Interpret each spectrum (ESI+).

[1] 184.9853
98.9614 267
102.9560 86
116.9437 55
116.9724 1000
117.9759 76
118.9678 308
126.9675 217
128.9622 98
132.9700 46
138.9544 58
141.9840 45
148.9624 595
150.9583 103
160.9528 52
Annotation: Likely inorganic or metal-containing ion. Eluted at 13.6 min.

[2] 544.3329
95.0815 71
104.1054 525
105.1134 83
146.9802 475
163.1470 73 C12H19+
184.0676 68
219.2055 199
237.2173 250 C14H30NaO+
255.2284 161
339.2812 298
485.2122 153
485.2627 1000 C23H43NaO7P+ (C3H9N lost)
486.2592 328 C22H42NNaO7P+ (C4H10 lost)
544.3312 86 C26H52NNaO7P+ (precursor)
Annotation: Tentatively the lipid LPC 18:1 (C26H52NO7P, [M+Na]+). A better scan would help confirm this. Eluted at 6.8 min.

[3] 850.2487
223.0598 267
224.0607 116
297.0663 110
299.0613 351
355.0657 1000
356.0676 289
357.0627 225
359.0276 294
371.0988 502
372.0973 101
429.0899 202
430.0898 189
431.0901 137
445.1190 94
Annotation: Likely siloxane background ion. Eluted at 10.8 min.

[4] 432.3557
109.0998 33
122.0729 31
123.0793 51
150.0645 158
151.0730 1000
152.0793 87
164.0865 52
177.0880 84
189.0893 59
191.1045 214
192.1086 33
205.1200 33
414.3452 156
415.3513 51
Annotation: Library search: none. Tentative formulas, best first: C26H46N3O2+ (52% of fragment height). Neutral losses: H2O to 414.3452. Eluted at 8.9 min.

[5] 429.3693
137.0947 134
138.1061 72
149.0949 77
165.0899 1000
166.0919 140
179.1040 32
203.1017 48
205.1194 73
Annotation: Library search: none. Tentative formulas, best first: C29H49O2+ (42% of fragment height); C24H49N2O4+ (54% of fragment height). Eluted at 9.2 min.

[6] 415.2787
93.0698 54 C7H9+
109.1018 119 C8H13+
121.1031 60
135.0777 68 C7H12NaO+
135.1123 49
137.0933 155 C7H14NaO+
145.0515 61
145.0999 107
165.0902 1000 C10H13O2+
166.0906 123
189.1249 53 C11H18NaO+
205.1222 90 C13H17O2+
209.1876 51 C12H26NaO+
217.1026 56
Annotation: Ion formula probably C24H40NaO4+. A better scan would help confirm this. Eluted at 7.5 min.

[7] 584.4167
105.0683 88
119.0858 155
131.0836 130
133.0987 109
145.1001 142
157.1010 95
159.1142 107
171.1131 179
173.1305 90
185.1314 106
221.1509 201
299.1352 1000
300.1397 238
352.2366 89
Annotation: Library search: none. No confident formula. Small ions: 157.1010 C12H13+, 119.0858 C9H11+. Eluted at 9.2 min.

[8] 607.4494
165.0910 90 C10H13O2+
277.2198 34
293.2056 87
337.1628 23
337.2325 740 C18H34NaO4+
338.2353 153
607.4506 1000 C34H64NaO7+ (precursor)
Annotation: Ion formula probably C34H64NaO7+. Eluted at 7.6 min.

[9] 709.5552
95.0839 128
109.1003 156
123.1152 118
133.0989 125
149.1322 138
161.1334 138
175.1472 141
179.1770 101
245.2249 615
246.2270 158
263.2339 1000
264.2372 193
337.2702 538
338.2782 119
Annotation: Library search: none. No confident formula. Small ions: 149.1322 C11H17+, 109.1003 C8H13+. Eluted at 7.8 min.

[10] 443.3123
95.0838 54
107.0854 63 C8H11+
109.0965 62
121.1009 85 C9H13+
123.1149 79
135.1158 48 C10H15+
145.0966 46
149.0949 407 C10H13O+
151.0744 1000 C9H11O2+
152.0769 56
165.0527 45
177.0896 57 C11H13O2+
191.1040 368
205.1246 118
Annotation: [M+H]+ of C28H42O4; a weak lead is CC(=CCCC1(C)CCc2c(C)c(O)cc(C)c2O1)CCC=C(C)CCCC(C)C(=O)O or something close to it. Likely class: Prenol lipids. Eluted at 8.0 min.
Chance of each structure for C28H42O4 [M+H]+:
CC(=CCCC1(C)CCc2c(C)c(O)cc(C)c2O1)CCC=C(C)CCCC(C)C(=O)O, p=0.08
COc1cc(C)c2c(c1)CCC(C)(CCC=C(C)CCC=C(C)CCCC(C)C(=O)O)O2, p=0.08
CC(=CCCC1(C)CCc2cc(O)c(C)c(C)c2O1)CCC=C(C)CCCC(C)C(=O)O (in silico), p=0.07
COC(=O)C(C)CCCC(C)=CCCC(C)=CCCC1(C)CCc2cc(O)cc(C)c2O1, p=0.04
something else, p=0.73

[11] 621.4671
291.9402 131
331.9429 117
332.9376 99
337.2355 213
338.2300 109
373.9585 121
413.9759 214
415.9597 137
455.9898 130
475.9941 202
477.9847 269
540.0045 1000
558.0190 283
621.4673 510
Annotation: Ion formula probably C35H66NaO7+. A better scan would help confirm this. Some main peaks are unassigned, so the spectrum may be mixed. Eluted at 8.4 min.

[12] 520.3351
95.0845 35
104.1073 197 C5H14NO+
125.0041 61
146.9805 109
147.1113 31
165.0873 48
184.0725 1000 C5H15NO4P+
185.0709 44
214.0798 40
313.2751 43 C19H37O3+
Annotation: Tentatively the lipid LPC 18:2 (C26H50NO7P, [M+H]+). Eluted at 6.6 min.

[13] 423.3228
79.0535 90 C6H7+
81.0724 169
93.0720 100
95.0844 118 C7H11+
105.0687 111 C8H9+
107.0854 248 C8H11+
137.0952 357 C9H13O+
161.1309 107
165.0909 1000 C10H13O2+
177.0960 82
191.1068 119 C12H15O2+
204.1195 91
205.1187 187 C11H18NaO2+
206.1225 88
Annotation: Ion formula probably C27H44NaO2+. Eluted at 9.8 min.
Chance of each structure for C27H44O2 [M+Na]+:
alfacalcidol, C=C1C(=CC=C2CCCC3(C)C2CCC3C(C)CCCC(C)C)CC(O)CC1O, p=0.47
something else, p=0.53

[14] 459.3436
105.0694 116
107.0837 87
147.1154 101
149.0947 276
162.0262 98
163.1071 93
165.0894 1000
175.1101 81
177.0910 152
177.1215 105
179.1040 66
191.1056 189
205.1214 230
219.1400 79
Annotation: The ion is C29H47O4+. A better scan would help confirm this. Some main peaks are unassigned, so the spectrum may be mixed. Eluted at 8.3 min.

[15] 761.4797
146.0310 45
151.0754 43 C9H11O2+
184.0667 47
185.8801 48
348.2846 53
395.1054 49
463.3000 66 C25H44NaO6+
467.3337 44
471.3338 48
503.2729 49
646.4242 53 C39H56N3O5+
665.4215 79 C36H58N4NaO6+ (C6H8O lost)
717.4608 59
761.4767 1000 C42H66N4NaO7+ (precursor)
Annotation: C42H66N4NaO7+; most likely C42H66N4O7 as [M+Na]+. No structure assigned. Another ion of the same compound would help confirm this. Eluted at 7.9 min.

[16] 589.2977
124.0750 92 C7H10NO+
148.0003 85
180.1004 597 C8H12N4O+•
181.1020 64
214.0448 283 C7H8N3O5+
271.1396 70 C11H19N4O4+
297.1213 57 C17H17N2O3+
299.1373 1000 C17H19N2O3+
300.1397 264
301.1499 292 C12H21N4O5+
303.1723 45
317.2078 93 C15H29N2O5+
464.2148 165 C26H30N3O5+
466.2292 80
Annotation: C33H41N4O6+; most likely C33H40N4O6 as [M+H]+. No structure assigned. Likely class: Tetrapyrroles and derivatives. A better scan would help confirm this. Eluted at 7.0 min.
Chance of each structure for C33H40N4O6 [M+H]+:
C=CC1=C(C)C(Cc2[nH]c(Cc3[nH]c(CC4NC(=O)C(C)=C4C=C)c(C)c3CCC(=O)O)c(CCC(=O)O)c2C)NC1=O, p=0.16
something else, p=0.84

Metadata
Source: Mus musculus
Instrument: maXis
Preparation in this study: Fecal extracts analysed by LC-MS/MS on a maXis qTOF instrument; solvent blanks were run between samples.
Run details: method: maXis qTOF, LC-MS/MS; time: before antibiotics; treatment: antibiotics (ampicillin, vancomycin, neomycin, metronidazole) and bile acid gavage; material: feces
Data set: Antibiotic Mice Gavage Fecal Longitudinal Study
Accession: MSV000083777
